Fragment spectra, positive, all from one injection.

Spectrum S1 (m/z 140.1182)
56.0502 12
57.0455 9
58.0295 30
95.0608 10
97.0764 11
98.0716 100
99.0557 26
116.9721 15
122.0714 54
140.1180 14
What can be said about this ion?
Ion C7H14N3+, likely [M+H]+ of C7H13N3; structure open. Confidence 0.86. RT 298 s.
Peaks:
m/z 56.0502 C3H6N+ loss of C4H8N2
m/z 57.0455 C2H5N2+ loss of C5H9N
m/z 95.0608 C5H7N2+ loss of C2H7N
m/z 97.0764 C5H9N2+ loss of C2H5N
m/z 98.0716 C4H8N3+ loss of C3H6
m/z 140.1180 precursor

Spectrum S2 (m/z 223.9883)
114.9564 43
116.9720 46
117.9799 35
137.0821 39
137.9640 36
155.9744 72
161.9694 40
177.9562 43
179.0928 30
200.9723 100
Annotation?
Reads as inorganic or metal-containing ion. This scan alone may not settle the call. Confidence 0.78. RT 293 s.

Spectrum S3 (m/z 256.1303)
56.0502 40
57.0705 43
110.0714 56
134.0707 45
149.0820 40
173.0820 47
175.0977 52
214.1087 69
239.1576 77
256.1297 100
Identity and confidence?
Neutral losses: C6H10O4 to 110.0714. Fragments with one fitting formula: 173.0820 C9H9N4+, 149.0820 C7H9N4+, 110.0714 C5H8N3+. Formula: undetermined. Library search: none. RT 296 s.

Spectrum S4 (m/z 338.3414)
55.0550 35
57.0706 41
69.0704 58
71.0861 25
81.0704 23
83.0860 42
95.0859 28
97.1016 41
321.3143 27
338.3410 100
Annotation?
Tentatively the lipid FA 22:1 amide (C22H43NO, [M+H]+). Confidence 0.58. RT 291 s.
Peaks:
m/z 55.0550 C4H7+
m/z 57.0706 C4H9+
m/z 69.0704 C5H9+
m/z 71.0861 C5H11+
m/z 81.0704 C6H9+
m/z 83.0860 C6H11+
m/z 95.0859 C7H11+
m/z 97.1016 C7H13+
m/z 321.3143 C22H41O+ loss of NH3
m/z 338.3410 precursor

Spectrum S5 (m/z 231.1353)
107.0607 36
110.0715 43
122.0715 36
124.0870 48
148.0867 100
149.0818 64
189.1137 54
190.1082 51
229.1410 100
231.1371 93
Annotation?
Tentative composition C11H15N6+. This ion alone may not settle the call. Confidence 0.89. RT 301 s.
Peaks:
m/z 107.0607 C6H7N2+ loss of C5H8N4
m/z 110.0715 C5H8N3+ loss of C6H7N3
m/z 122.0715 C6H8N3+ loss of C5H7N3
m/z 124.0870 C6H10N3+ loss of C5H5N3
m/z 148.0867 C8H10N3+ loss of C3H5N3
m/z 149.0818 C7H9N4+ loss of C4H6N2
m/z 189.1137 C10H13N4+ loss of CH2N2
m/z 190.1082 C9H12N5+ loss of C2H3N
m/z 231.1371 precursor

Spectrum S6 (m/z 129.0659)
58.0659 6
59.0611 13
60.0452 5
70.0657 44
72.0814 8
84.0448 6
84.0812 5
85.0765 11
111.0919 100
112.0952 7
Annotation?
Tentative composition C5H9N2O2+. Some main peaks are unassigned, so the spectrum may be mixed. RT 305 s.

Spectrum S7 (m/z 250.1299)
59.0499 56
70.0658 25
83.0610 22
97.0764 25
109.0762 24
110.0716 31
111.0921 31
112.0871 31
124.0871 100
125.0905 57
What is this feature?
Tentative composition C11H16N5O2+. Confidence 0.52. RT 294 s.
Ranked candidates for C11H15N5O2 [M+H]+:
0.15 O=C(O)C(Cc1cnc[nH]1)NCCc1cnc[nH]1 (in silico)
0.85 other
Peaks:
m/z 59.0499 C3H7O+ loss of C8H9N5O
m/z 70.0658 C4H8N+ loss of C7H8N4O2
m/z 83.0610 C4H7N2+ loss of C7H9N3O2
m/z 97.0764 C5H9N2+ loss of C6H7N3O2
m/z 109.0762 C6H9N2+ loss of C5H7N3O2
m/z 110.0716 C5H8N3+ loss of C6H8N2O2
m/z 111.0921 C6H11N2+ loss of C5H5N3O2
m/z 112.0871 C5H10N3+ loss of C6H6N2O2
m/z 124.0871 C6H10N3+ loss of C5H6N2O2

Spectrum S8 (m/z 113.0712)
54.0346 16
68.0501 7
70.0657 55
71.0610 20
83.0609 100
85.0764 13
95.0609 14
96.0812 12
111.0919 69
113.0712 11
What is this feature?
Ion C5H9N2O+, likely [M+H]+ of C5H8N2O; structure open. Confidence 0.74. RT 292 s.
Ranked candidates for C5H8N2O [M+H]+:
0.05 2H-pyrimidin-1-ylmethanol, OCN1C=CC=NC1
0.05 3-(2-oxoethylamino)propanenitrile, N#CCCNCC=O
0.90 other
Peaks:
m/z 54.0346 C3H4N+ loss of C2H5NO
m/z 68.0501 C4H6N+ loss of CH3NO
m/z 70.0657 C4H8N+ loss of HNCO
m/z 71.0610 C3H7N2+ loss of C2H2O
m/z 83.0609 C4H7N2+ loss of CH2O
m/z 85.0764 C4H9N2+ loss of CO
m/z 95.0609 C5H7N2+ loss of H2O
m/z 113.0712 precursor

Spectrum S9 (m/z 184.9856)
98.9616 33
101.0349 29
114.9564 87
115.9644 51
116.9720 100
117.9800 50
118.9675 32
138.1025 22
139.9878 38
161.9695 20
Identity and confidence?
Reads as inorganic or metal-containing ion. Confidence 0.80. RT 289 s.

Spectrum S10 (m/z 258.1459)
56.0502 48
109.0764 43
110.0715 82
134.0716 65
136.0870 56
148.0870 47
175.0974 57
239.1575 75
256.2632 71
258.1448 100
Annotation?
Tentative composition C12H16N7+. This ion alone may not settle the call. Confidence 0.77. RT 307 s.
Peaks:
m/z 56.0502 C3H6N+
m/z 109.0764 C6H9N2+ loss of C6H7N5
m/z 110.0715 C5H8N3+ loss of C7H8N4
m/z 134.0716 C7H8N3+ loss of C5H8N4
m/z 136.0870 C7H10N3+ loss of C5H6N4
m/z 148.0870 C8H10N3+ loss of C4H6N4
m/z 175.0974 C9H11N4+ loss of C3H5N3
m/z 258.1448 precursor

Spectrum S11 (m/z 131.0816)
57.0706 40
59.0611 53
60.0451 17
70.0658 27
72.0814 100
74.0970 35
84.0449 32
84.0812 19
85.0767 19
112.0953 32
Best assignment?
Ion C5H11N2O2+, likely [M+H]+ of C5H10N2O2; structure open. Confidence 0.81. RT 286 s.
Peaks:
m/z 57.0706 C4H9+ loss of CH2N2O2
m/z 59.0611 C2H7N2+ loss of C3H4O2
m/z 60.0451 C2H6NO+ loss of C3H5NO
m/z 70.0658 C4H8N+ loss of CH3NO2
m/z 72.0814 C4H10N+ loss of CHNO2
m/z 84.0449 C4H6NO+ loss of CH5NO
m/z 85.0767 C4H9N2+ loss of CH2O2

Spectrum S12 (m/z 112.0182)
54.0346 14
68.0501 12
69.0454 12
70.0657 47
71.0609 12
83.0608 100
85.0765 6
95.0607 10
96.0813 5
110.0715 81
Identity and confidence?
Formula: undetermined. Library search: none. RT 306 s.

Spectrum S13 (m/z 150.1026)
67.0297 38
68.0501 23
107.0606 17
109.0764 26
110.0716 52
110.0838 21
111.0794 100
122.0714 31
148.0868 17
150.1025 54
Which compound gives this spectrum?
Ion C8H12N3+, likely [M+H]+ of C8H11N3; structure open. Confidence 0.88. RT 298 s.
Peaks:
m/z 67.0297 C3H3N2+ loss of C5H9N
m/z 68.0501 C4H6N+ loss of C4H6N2
m/z 107.0606 C6H7N2+ loss of C2H5N
m/z 109.0764 C6H9N2+ loss of C2H3N
m/z 110.0716 C5H8N3+ loss of C3H4
m/z 122.0714 C6H8N3+ loss of C2H4
m/z 150.1025 precursor

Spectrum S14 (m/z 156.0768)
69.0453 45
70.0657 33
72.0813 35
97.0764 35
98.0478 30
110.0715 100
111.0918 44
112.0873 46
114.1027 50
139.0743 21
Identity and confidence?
[M+H]+ of C6H9N3O2; best candidate, uncertain: histidine, NC(Cc1c[nH]cn1)C(=O)O. Confidence 0.61. RT 305 s.
Ranked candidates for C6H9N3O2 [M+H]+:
0.61 histidine, NC(Cc1c[nH]cn1)C(=O)O
0.39 other
Peaks:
m/z 69.0453 C3H5N2+ loss of C3H5NO2
m/z 70.0657 C4H8N+ loss of C2H2N2O2
m/z 72.0813 C4H10N+ loss of C2N2O2
m/z 97.0764 C5H9N2+ loss of CHNO2
m/z 110.0715 C5H8N3+ loss of CH2O2
m/z 112.0873 C5H10N3+ loss of CO2
m/z 139.0743 C6H9N3O+•

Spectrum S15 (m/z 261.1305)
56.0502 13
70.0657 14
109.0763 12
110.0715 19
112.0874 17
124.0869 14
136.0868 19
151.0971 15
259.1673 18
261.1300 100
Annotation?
Fragments with one fitting formula: 136.0868 C7H10N3+, 124.0869 C6H10N3+, 110.0715 C5H8N3+, 109.0763 C6H9N2+. Formula: undetermined. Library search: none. RT 296 s.

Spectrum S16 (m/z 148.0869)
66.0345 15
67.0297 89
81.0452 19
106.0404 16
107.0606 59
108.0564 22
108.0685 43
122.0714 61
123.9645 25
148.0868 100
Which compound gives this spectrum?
Tentative composition C8H10N3+. Confidence 0.61. RT 291 s.
Peaks:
m/z 66.0345 C4H4N+ loss of C4H6N2
m/z 67.0297 C3H3N2+ loss of C5H7N
m/z 81.0452 C4H5N2+ loss of C4H5N
m/z 106.0404 C5H4N3+ loss of C3H6
m/z 107.0606 C6H7N2+ loss of C2H3N
m/z 108.0564 C5H6N3+ loss of C3H4
m/z 108.0685 C6H8N2+•
m/z 122.0714 C6H8N3+ loss of C2H2
m/z 148.0868 precursor

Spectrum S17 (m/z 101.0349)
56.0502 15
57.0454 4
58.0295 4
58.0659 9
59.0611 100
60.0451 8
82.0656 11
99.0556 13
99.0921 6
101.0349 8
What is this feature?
Ion C3H5N2O2+, likely [M+H]+ of C3H4N2O2; structure open. Some main peaks are unassigned, so the spectrum may be mixed. RT 291 s.

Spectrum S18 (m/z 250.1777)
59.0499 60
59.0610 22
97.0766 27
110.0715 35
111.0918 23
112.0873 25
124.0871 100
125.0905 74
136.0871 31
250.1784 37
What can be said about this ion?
Formula: undetermined. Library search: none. RT 286 s.

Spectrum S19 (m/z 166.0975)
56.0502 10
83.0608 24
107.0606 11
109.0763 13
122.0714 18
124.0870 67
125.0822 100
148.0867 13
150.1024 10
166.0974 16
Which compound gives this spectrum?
Tentative composition C8H12N3O+. Confidence 0.54. RT 305 s.
Peaks:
m/z 56.0502 C3H6N+ loss of C5H6N2O
m/z 83.0608 C4H7N2+ loss of C4H5NO
m/z 107.0606 C6H7N2+ loss of C2H5NO
m/z 109.0763 C6H9N2+ loss of C2H3NO
m/z 122.0714 C6H8N3+ loss of C2H4O
m/z 124.0870 C6H10N3+ loss of C2H2O
m/z 148.0867 C8H10N3+ loss of H2O
m/z 166.0974 precursor

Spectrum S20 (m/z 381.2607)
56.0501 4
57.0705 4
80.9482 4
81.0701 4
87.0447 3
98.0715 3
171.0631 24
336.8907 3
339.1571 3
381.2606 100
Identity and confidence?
Tentative composition C20H38NaO5+. This ion alone may not settle the call. Confidence 0.74. RT 289 s.
Peaks:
m/z 57.0705 C4H9+
m/z 81.0701 C6H9+
m/z 87.0447 C4H7O2+
m/z 171.0631 C6H12NaO4+
m/z 381.2606 precursor

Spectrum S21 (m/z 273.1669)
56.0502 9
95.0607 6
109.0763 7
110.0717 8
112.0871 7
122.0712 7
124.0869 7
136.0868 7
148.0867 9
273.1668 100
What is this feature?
Fragments with one fitting formula: 148.0867 C8H10N3+, 136.0868 C7H10N3+, 124.0869 C6H10N3+, 122.0712 C6H8N3+, 112.0871 C5H10N3+, 110.0717 C5H8N3+. Formula: undetermined. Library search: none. RT 293 s.

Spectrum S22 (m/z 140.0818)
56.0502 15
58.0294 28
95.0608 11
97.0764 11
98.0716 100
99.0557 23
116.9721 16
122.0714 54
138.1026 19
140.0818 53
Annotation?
Ion C6H10N3O+, likely [M+H]+ of C6H9N3O; structure open. Confidence 0.86. RT 304 s.
Peaks:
m/z 56.0502 C3H6N+ loss of C3H4N2O
m/z 58.0294 C2H4NO+ loss of C4H6N2
m/z 95.0608 C5H7N2+ loss of CH3NO
m/z 97.0764 C5H9N2+ loss of HNCO
m/z 98.0716 C4H8N3+ loss of C2H2O
m/z 99.0557 C4H7N2O+ loss of C2H3N
m/z 122.0714 C6H8N3+ loss of H2O
m/z 140.0818 precursor

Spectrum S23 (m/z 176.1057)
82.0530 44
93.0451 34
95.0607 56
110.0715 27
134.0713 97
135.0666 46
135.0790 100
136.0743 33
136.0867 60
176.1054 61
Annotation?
Fragments with one fitting formula: 136.0867 C7H10N3+, 135.0666 C6H7N4+, 134.0713 C7H8N3+, 110.0715 C5H8N3+. Formula: undetermined. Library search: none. RT 289 s.

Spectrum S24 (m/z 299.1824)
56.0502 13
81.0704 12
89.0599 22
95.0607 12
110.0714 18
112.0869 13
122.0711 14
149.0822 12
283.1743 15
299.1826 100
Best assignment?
Tentative composition C14H28NaO5+. This scan alone may not settle the call. RT 290 s.

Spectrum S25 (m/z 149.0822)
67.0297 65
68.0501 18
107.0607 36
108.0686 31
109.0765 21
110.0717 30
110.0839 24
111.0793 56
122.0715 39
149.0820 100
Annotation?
Ion C7H9N4+, likely [M+H]+ of C7H8N4; structure open. Confidence 0.75. RT 296 s.
Peaks:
m/z 67.0297 C3H3N2+ loss of C4H6N2
m/z 68.0501 C4H6N+ loss of C3H3N3
m/z 107.0607 C6H7N2+ loss of CH2N2
m/z 108.0686 C6H8N2+•
m/z 109.0765 C6H9N2+ loss of CN2
m/z 110.0717 C5H8N3+ loss of C2HN
m/z 122.0715 C6H8N3+ loss of HCN

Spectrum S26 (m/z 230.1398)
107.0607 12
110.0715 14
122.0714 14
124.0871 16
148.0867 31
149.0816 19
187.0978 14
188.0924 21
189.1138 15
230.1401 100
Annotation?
Tentative composition C12H16N5+. Confidence 0.60. RT 303 s.
Peaks:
m/z 107.0607 C6H7N2+ loss of C6H9N3
m/z 110.0715 C5H8N3+ loss of C7H8N2
m/z 122.0714 C6H8N3+ loss of C6H8N2
m/z 124.0871 C6H10N3+ loss of C6H6N2
m/z 148.0867 C8H10N3+ loss of C4H6N2
m/z 149.0816 C7H9N4+ loss of C5H7N
m/z 187.0978 C10H11N4+ loss of C2H5N
m/z 188.0924 C9H10N5+ loss of C3H6
m/z 189.1138 C10H13N4+ loss of C2H3N
m/z 230.1401 precursor

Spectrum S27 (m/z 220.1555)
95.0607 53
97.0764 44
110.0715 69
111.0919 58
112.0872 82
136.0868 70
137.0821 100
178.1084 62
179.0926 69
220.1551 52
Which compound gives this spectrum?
Tentative composition C11H18N5+. Confidence 0.52. RT 306 s.
Peaks:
m/z 95.0607 C5H7N2+ loss of C6H11N3
m/z 97.0764 C5H9N2+ loss of C6H9N3
m/z 110.0715 C5H8N3+ loss of C6H10N2
m/z 111.0919 C6H11N2+ loss of C5H7N3
m/z 112.0872 C5H10N3+ loss of C6H8N2
m/z 136.0868 C7H10N3+ loss of C4H8N2
m/z 137.0821 C6H9N4+ loss of C5H9N
m/z 178.1084 C8H12N5+ loss of C3H6
m/z 220.1551 precursor

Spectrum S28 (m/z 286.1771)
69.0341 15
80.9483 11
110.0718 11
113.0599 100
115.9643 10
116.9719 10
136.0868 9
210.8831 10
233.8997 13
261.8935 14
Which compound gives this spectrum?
Ion C13H24N3O4+, likely [M+H]+ of C13H23N3O4; structure open. Confidence 0.73. RT 307 s.
Peaks:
m/z 69.0341 C4H5O+
m/z 110.0718 C5H8N3+ loss of C8H16O4
m/z 113.0599 C6H9O2+ loss of C7H15N3O2
m/z 136.0868 C7H10N3+ loss of C6H14O4

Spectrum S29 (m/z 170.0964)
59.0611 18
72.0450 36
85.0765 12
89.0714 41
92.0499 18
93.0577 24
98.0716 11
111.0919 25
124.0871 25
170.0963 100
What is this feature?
Tentative composition C12H12N+. RT 298 s.

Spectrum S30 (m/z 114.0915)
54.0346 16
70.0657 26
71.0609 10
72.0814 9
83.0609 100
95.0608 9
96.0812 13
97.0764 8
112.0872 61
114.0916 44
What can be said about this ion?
Ion C6H12NO+, likely [M+H]+ of C6H11NO; structure open. Some main peaks are unassigned, so the spectrum may be mixed. RT 291 s.

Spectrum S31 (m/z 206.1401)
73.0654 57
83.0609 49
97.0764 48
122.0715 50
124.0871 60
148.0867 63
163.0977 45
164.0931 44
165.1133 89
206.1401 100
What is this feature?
Composition C10H16N5+; not identified further. This scan alone may not settle the call. Confidence 0.90. RT 287 s.
Peaks:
m/z 83.0609 C4H7N2+ loss of C6H9N3
m/z 97.0764 C5H9N2+ loss of C5H7N3
m/z 122.0715 C6H8N3+ loss of C4H8N2
m/z 124.0871 C6H10N3+ loss of C4H6N2
m/z 148.0867 C8H10N3+ loss of C2H6N2
m/z 163.0977 C8H11N4+ loss of C2H5N
m/z 164.0931 C7H10N5+ loss of C3H6
m/z 165.1133 C8H13N4+ loss of C2H3N
m/z 206.1401 precursor

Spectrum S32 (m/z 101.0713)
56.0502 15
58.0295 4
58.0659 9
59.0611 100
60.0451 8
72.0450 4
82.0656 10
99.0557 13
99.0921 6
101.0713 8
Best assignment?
Ion C4H9N2O+, likely [M+H]+ of C4H8N2O; structure open. Confidence 0.82. RT 288 s.
Peaks:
m/z 56.0502 C3H6N+ loss of CH3NO
m/z 58.0295 C2H4NO+ loss of C2H5N
m/z 58.0659 C3H8N+ loss of HNCO
m/z 59.0611 C2H7N2+ loss of C2H2O
m/z 60.0451 C2H6NO+ loss of C2H3N
m/z 101.0713 precursor

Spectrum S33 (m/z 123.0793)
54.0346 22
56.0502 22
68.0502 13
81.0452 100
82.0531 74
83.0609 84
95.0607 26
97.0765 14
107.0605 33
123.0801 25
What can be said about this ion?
Fragments with one fitting formula: 107.0605 C6H7N2+, 95.0607 C5H7N2+, 83.0609 C4H7N2+, 81.0452 C4H5N2+. Formula: undetermined. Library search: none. RT 296 s.

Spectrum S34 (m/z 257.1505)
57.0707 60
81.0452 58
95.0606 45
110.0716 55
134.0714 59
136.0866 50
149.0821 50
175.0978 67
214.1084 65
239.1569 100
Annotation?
Tentative composition C13H17N6+. This ion alone may not settle the call. Confidence 0.75. RT 288 s.
Peaks:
m/z 57.0707 C4H9+
m/z 81.0452 C4H5N2+ loss of C9H12N4
m/z 95.0606 C5H7N2+ loss of C8H10N4
m/z 110.0716 C5H8N3+ loss of C8H9N3
m/z 134.0714 C7H8N3+ loss of C6H9N3
m/z 136.0866 C7H10N3+ loss of C6H7N3
m/z 149.0821 C7H9N4+ loss of C6H8N2
m/z 175.0978 C9H11N4+ loss of C4H6N2
m/z 214.1084 C11H12N5+ loss of C2H5N

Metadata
Organism: Mus musculus
Acquired on: Q Exactive
Study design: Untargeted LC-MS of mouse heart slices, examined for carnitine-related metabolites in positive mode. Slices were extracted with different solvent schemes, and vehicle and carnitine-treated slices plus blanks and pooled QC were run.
Sample metadata: run type: standard; method: C8 column, positive mode, Q Exactive
Dataset: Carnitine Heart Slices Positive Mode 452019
